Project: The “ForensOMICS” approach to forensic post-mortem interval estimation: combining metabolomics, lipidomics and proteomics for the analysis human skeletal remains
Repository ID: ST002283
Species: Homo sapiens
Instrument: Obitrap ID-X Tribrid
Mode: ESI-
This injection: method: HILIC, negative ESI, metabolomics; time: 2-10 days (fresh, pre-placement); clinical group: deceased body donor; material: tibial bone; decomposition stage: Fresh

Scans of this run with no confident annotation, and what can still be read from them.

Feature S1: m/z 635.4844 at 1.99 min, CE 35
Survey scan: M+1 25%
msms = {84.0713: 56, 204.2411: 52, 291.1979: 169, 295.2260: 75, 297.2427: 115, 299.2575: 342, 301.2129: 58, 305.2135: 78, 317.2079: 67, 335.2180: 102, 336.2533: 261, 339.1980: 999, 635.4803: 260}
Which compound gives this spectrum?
Formula candidates: C33H67N2O9- (90% of fragment height). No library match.

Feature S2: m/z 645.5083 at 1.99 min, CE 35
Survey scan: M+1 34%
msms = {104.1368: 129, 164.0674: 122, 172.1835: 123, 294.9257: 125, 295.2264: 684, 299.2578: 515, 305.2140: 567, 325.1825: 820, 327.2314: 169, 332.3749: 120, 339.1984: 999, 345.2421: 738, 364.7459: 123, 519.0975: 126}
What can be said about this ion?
Formula candidates: C40H69O6- (67% of fragment height). Top candidate: [M-H]- of C40H70O6. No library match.

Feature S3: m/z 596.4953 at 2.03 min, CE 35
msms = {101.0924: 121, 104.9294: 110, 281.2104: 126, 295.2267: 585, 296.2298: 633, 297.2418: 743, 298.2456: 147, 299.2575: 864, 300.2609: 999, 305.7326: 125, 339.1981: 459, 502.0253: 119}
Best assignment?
Best ion formula, uncertain: C36H67O6-. The selected precursor is its M+1 isotope peak. The spectrum may be mixed.
